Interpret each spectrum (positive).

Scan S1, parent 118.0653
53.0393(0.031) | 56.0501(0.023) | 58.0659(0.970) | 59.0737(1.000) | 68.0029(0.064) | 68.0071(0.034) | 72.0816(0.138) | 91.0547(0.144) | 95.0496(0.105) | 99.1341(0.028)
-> The ion is C8H8N+. The spectrum may be mixed. Eluted at 362 s. Collision energy 40.

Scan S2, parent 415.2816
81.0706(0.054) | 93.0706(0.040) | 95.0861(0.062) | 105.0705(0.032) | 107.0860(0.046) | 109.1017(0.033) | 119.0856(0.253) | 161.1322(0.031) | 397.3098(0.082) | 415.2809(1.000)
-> Fragments with one fitting formula: 119.0856 C9H11+, 109.1017 C8H13+, 107.0860 C8H11+, 105.0705 C8H9+, 95.0861 C7H11+, 93.0706 C7H9+, 81.0706 C6H9+. Eluted at 362 s. Collision energy 40.

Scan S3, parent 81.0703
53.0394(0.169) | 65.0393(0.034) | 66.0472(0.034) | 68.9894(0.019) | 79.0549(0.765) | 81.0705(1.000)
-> The ion is C6H9+. Eluted at 365 s. Collision energy 40.

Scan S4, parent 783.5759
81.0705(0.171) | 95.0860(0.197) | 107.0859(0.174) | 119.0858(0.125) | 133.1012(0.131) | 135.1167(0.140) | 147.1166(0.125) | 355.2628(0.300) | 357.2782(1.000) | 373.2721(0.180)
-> Tentative composition C48H79O8+. Eluted at 366 s. Collision energy 40.

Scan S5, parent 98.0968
53.0395(0.062) <C4H5+ (C2H7N lost)> | 55.0550(0.141) <C4H7+ (C2H5N lost)> | 56.0503(0.061) <C3H6N+ (C3H6 lost)> | 57.0343(0.036) | 69.0581(0.036) | 70.0658(0.254) <C4H8N+ (C2H4 lost)> | 71.0610(0.020) | 79.0550(0.247) | 81.0705(1.000) <C6H9+ (NH3 lost)> | 98.0969(0.536) <C6H12N+ (precursor)>
-> C6H12N+; most likely C6H11N as [M+H]+. No structure assigned. Confidence 0.72. Eluted at 368 s. Collision energy 40.

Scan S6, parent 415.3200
81.0706(0.208) <C6H9+> | 93.0705(0.170) <C7H9+> | 95.0859(0.244) <C7H11+> | 105.0704(0.212) <C8H9+> | 107.0860(0.228) <C8H11+> | 119.0857(0.422) <C9H11+> | 145.1013(0.241) <C11H13+> | 147.1169(0.162) <C11H15+> | 159.1168(0.183) <C12H15+> | 397.3097(1.000)
-> The ion is C27H43O3+. Confidence 1.00. The spectrum may be mixed. Eluted at 369 s. Collision energy 40.

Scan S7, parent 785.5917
81.0705(0.159) <C6H9+> | 93.0704(0.110) <C7H9+> | 95.0860(0.171) <C7H11+> | 107.0859(0.143) <C8H11+> | 109.1016(0.110) <C8H13+> | 121.1014(0.118) <C9H13+> | 135.1167(0.131) <C10H15+> | 147.1166(0.101) <C11H15+> | 339.2686(0.110) <C24H35O+> | 357.2783(1.000)
-> The ion is C48H81O8+. Confidence 1.00. Eluted at 370 s. Collision energy 40.
Ranked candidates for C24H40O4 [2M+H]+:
- Deoxycholic acid, CC(CCC(=O)O)C1CCC2C3CCC4CC(O)CCC4(C)C3CC(O)C12C, p=0.30
- ChenoDeoxyCholic acid, CC(CCC(=O)O)C1CCC2C3C(O)CC4CC(O)CCC4(C)C3CCC12C, p=0.04
- other, p=0.66

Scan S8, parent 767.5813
81.0704(0.193) <C6H9+> | 93.0702(0.119) <C7H9+> | 95.0861(0.176) <C7H11+> | 107.0860(0.151) <C8H11+> | 109.1013(0.120) <C8H13+> | 121.1016(0.122) <C9H13+> | 135.1169(0.136) <C10H15+> | 147.1169(0.114) <C11H15+> | 339.2684(0.124) <C24H35O+> | 357.2781(1.000)
-> Tentative composition C48H79O7+. Confidence 0.84. Eluted at 370 s. Collision energy 40.

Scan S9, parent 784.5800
81.0704(0.231) <C6H9+> | 93.0702(0.143) <C7H9+> | 95.0861(0.213) <C7H11+> | 107.0860(0.174) <C8H11+> | 109.1014(0.134) <C8H13+> | 119.0857(0.125) <C9H11+> | 121.1016(0.146) <C9H13+> | 135.1169(0.159) <C10H15+> | 147.1169(0.135) <C11H15+> | 357.2780(1.000)
-> Tentative composition C40H82NO13+. This spectrum alone may not be enough to confirm it. Confidence 0.69. Eluted at 370 s. Collision energy 40.
Ranked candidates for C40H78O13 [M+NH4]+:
- CCCCCCCCC=CCCCCCCCC(=O)OCCOCCOCCOCCOCCOCCOCCOCCOCCOCCOCCO (in silico), p=0.13
- other, p=0.87

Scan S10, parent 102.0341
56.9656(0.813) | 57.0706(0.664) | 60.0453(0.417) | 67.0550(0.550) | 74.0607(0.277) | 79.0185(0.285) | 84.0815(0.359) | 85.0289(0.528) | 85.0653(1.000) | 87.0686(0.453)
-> No confident match or formula. Eluted at 371 s. Collision energy 40.

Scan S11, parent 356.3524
81.0704(0.993) <C6H9+> | 93.0702(0.674) <C7H9+> | 95.0861(1.000) <C7H11+> | 107.0860(0.817) <C8H11+> | 109.1014(0.704) <C8H13+> | 119.0857(0.656) <C9H11+> | 121.1013(0.620) <C9H13+> | 133.1015(0.590) <C10H13+> | 135.1170(0.641) <C10H15+> | 147.1170(0.575) <C11H15+>
-> Tentative composition C22H46NO2+. Confidence 0.52. Eluted at 371 s. Collision energy 40.

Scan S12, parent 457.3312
95.0861(0.431) <C7H11+> | 107.0860(0.370) <C8H11+> | 109.1017(0.357) <C8H13+> | 119.0858(0.503) <C9H11+> | 121.1014(0.341) <C9H13+> | 133.1013(0.335) <C10H13+> | 145.1013(0.315) <C11H13+> | 149.0961(1.000) <C10H13O+> | 411.3253(0.590) | 439.3223(0.391) <C29H43O3+ (H2O lost)>
-> C29H45O4+; most likely C29H44O4 as [M+H]+. No structure assigned. Confidence 0.86. Eluted at 372 s. Collision energy 40.
Ranked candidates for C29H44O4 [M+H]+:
- 30-Norhederagenin, C=C1CCC2(C(=O)O)CCC3(C)C(=CCC4C5(C)CCC(O)C(C)(CO)C5CCC43C)C2C1, p=0.11
- CC(C)=CCCC1=C2C(CC3(C)C2CC(O)C2C4(C)CCC(O)C(C)C4CCC23C)OC1=O, p=0.04
- other, p=0.85

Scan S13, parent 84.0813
55.0550(0.013) <C4H7+ (CH3N lost)> | 56.0503(0.156) <C3H6N+ (C2H4 lost)> | 57.0708(0.025) <C4H9+ (HCN lost)> | 65.0394(0.025) | 67.0551(0.324) <C5H7+ (NH3 lost)> | 68.0501(0.011) | 69.0581(0.079) | 82.0660(0.015) | 84.0813(1.000) <C5H10N+ (precursor)>
-> C5H10N+; most likely C5H9N as [M+H]+. No structure assigned. Confidence 0.83. Eluted at 373 s. Collision energy 40.

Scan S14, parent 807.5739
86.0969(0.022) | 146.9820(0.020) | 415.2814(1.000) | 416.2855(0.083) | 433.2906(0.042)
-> The ion is C48H80NaO8+. This ion alone may not settle the call. Eluted at 374 s. Collision energy 40.

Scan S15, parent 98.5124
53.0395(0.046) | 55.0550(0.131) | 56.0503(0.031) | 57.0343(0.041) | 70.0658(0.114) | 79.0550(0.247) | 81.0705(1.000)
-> Not annotated. The spectrum may be mixed. Eluted at 374 s. Collision energy 40.

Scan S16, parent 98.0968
53.0395(0.072) <C4H5+ (C2H7N lost)> | 55.0550(0.141) <C4H7+ (C2H5N lost)> | 56.0504(0.107) <C3H6N+ (C3H6 lost)> | 57.0344(0.037) | 69.0581(0.047) | 70.0658(0.409) <C4H8N+ (C2H4 lost)> | 71.0611(0.026) | 79.0550(0.248) | 81.0705(1.000) <C6H9+ (NH3 lost)> | 98.0969(0.755) <C6H12N+ (precursor)>
-> C6H12N+; most likely C6H11N as [M+H]+. No structure assigned. Confidence 0.73. Eluted at 375 s. Collision energy 40.

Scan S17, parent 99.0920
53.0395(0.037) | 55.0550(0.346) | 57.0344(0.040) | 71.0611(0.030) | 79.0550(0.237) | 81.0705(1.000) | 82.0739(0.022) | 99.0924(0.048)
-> Fragments with one fitting formula: 55.0550 C4H7+. The spectrum may be mixed. Eluted at 375 s. Collision energy 40.

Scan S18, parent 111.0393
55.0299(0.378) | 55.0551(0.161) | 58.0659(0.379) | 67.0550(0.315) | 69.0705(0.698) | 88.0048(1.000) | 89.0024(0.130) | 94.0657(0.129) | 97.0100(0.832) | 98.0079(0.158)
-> Unassigned. The spectrum may be mixed. Eluted at 376 s. Collision energy 40.

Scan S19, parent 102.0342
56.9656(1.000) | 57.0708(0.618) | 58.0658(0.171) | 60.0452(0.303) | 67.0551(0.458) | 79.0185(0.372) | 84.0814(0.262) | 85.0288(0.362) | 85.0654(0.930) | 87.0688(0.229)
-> No annotation. Eluted at 377 s. Collision energy 40.

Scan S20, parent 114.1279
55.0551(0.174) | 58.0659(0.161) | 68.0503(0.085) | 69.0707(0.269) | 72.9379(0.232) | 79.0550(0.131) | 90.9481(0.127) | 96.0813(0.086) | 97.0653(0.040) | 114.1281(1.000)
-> Tentative composition C7H16N+. This spectrum alone may not be enough to confirm it. The spectrum may be mixed. Eluted at 378 s. Collision energy 40.

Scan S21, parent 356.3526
81.0705(1.000) <C6H9+> | 93.0704(0.654) <C7H9+> | 95.0861(0.950) <C7H11+> | 105.0703(0.571) <C8H9+> | 107.0859(0.783) <C8H11+> | 109.1013(0.753) <C8H13+> | 119.0859(0.630) <C9H11+> | 121.1015(0.594) <C9H13+> | 133.1014(0.577) <C10H13+> | 135.1169(0.657) <C10H15+>
-> Tentative composition C22H46NO2+. Confidence 0.52. The spectrum may be mixed. Eluted at 378 s. Collision energy 40.

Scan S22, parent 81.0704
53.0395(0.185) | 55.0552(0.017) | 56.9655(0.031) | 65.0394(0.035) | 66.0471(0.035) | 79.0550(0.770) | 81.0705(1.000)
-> The ion is C6H9+. Eluted at 379 s. Collision energy 40.

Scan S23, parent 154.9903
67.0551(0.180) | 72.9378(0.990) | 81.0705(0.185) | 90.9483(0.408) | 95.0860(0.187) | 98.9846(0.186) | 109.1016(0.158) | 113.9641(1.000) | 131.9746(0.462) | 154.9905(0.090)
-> Unknown. Eluted at 380 s. Collision energy 40.

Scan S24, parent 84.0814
55.0550(0.011) | 56.0503(0.143) <C3H6N+ (C2H4 lost)> | 57.0708(0.034) <C4H9+ (HCN lost)> | 65.0394(0.028) | 67.0551(0.336) <C5H7+ (NH3 lost)> | 67.9141(0.034) | 68.0502(0.011) | 69.0581(0.075) | 82.0658(0.016) | 84.0813(1.000) <C5H10N+ (precursor)>
-> C5H10N+; most likely C5H9N as [M+H]+. No structure assigned. Confidence 0.82. Eluted at 380 s. Collision energy 40.

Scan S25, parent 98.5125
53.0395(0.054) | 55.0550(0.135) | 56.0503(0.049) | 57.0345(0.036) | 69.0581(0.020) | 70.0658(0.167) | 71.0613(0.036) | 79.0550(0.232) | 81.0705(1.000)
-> Not annotated. The spectrum may be mixed. Eluted at 381 s. Collision energy 40.

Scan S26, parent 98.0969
53.0395(0.087) <C4H5+ (C2H7N lost)> | 55.0551(0.149) <C4H7+ (C2H5N lost)> | 56.0503(0.101) <C3H6N+ (C3H6 lost)> | 57.0344(0.041) | 69.0580(0.072) | 70.0658(0.465) <C4H8N+ (C2H4 lost)> | 71.0611(0.043) | 79.0550(0.256) | 81.0705(1.000) <C6H9+ (NH3 lost)> | 98.0968(0.908) <C6H12N+ (precursor)>
-> C6H12N+; most likely C6H11N as [M+H]+. No structure assigned. Confidence 0.73. The spectrum may be mixed. Eluted at 382 s. Collision energy 40.

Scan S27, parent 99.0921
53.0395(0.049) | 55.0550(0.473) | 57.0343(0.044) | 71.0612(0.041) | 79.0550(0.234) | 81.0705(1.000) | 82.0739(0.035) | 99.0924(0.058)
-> Fragments with one fitting formula: 55.0550 C4H7+. The spectrum may be mixed. Eluted at 382 s. Collision energy 40.

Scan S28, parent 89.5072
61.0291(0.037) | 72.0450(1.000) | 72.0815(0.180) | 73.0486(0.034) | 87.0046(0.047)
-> Not annotated. The spectrum may be mixed. Eluted at 382 s. Collision energy 40.

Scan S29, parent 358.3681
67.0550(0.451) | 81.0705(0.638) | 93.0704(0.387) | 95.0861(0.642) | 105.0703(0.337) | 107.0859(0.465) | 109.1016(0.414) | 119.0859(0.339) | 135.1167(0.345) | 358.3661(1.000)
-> The ion is C22H48NO2+. This scan alone may not settle the call. The spectrum may be mixed. Eluted at 382 s. Collision energy 40.

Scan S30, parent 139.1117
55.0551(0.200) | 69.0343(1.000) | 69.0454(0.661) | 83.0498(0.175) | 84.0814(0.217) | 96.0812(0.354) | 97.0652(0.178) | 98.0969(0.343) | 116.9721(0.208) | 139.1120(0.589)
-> Fragments with one fitting formula: 98.0969 C6H12N+, 97.0652 C6H9O+, 96.0812 C6H10N+, 84.0814 C5H10N+, 83.0498 C5H7O+, 69.0454 C3H5N2+, 69.0343 C4H5O+, 55.0551 C4H7+. Commonly read as 84.0814 (lysine or pipecolate immonium), though other structures fit. The spectrum may be mixed. Eluted at 382 s. Collision energy 40.

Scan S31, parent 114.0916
55.0551(0.195) <C4H7+ (C2H5NO lost)> | 58.0659(0.159) <C3H8N+ (C3H4O lost)> | 68.0503(0.062) <C4H6N+ (C2H6O lost)> | 69.0707(0.262) <C5H9+ (CH3NO lost)> | 72.9379(0.250) | 79.0550(0.102) <C6H7+ (H2O + NH3 lost)> | 86.0606(0.043) <C4H8NO+ (C2H4 lost)> | 90.9482(0.106) | 96.0815(0.067) <C6H10N+ (H2O lost)> | 114.0917(1.000) <C6H12NO+ (precursor)>
-> C6H12NO+; most likely C6H11NO as [M+H]+. No structure assigned. Confidence 0.80. The spectrum may be mixed. Eluted at 383 s. Collision energy 40.
Ranked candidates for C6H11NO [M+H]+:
- Caprolactam, OC1=NCCCCC1, p=0.28
- other, p=0.72

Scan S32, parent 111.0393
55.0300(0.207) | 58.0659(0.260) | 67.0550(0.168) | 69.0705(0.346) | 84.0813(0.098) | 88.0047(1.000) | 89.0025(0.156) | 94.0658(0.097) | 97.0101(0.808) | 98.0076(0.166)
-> Unknown. The spectrum may be mixed. Eluted at 383 s. Collision energy 40.

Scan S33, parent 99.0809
53.0395(0.040) | 55.0550(0.467) <C4H7+ (C2H4O lost)> | 57.0344(0.044) <C3H5O+ (C3H6 lost)> | 71.0613(0.042) | 79.0550(0.261) | 81.0705(1.000) <C6H9+ (H2O lost)> | 82.0737(0.033) | 99.0809(0.152) <C6H11O+ (precursor)>
-> C6H11O+; most likely C6H10O as [M+H]+. No structure assigned. Confidence 0.78. The spectrum may be mixed. Eluted at 384 s. Collision energy 40.
Ranked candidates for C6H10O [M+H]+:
- Cyclohexanone, O=C1CCCCC1, p=0.18
- 3-methylcyclopentanone, CC1CCC(=O)C1, p=0.08
- 4-hexen-3-one, CC=CC(=O)CC, p=0.07
- other, p=0.67

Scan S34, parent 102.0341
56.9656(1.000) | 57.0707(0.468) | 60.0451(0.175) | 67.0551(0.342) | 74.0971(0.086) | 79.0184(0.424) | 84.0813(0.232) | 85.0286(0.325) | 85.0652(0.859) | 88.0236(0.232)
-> Not annotated. Eluted at 384 s. Collision energy 40.

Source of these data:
Organism: Mus musculus
MS platform: ABI Sciex 5600 TripleTOF
Treatment: ovariectomy plus saline injection
Material: Feces
Sample metadata: sample source: feces
Data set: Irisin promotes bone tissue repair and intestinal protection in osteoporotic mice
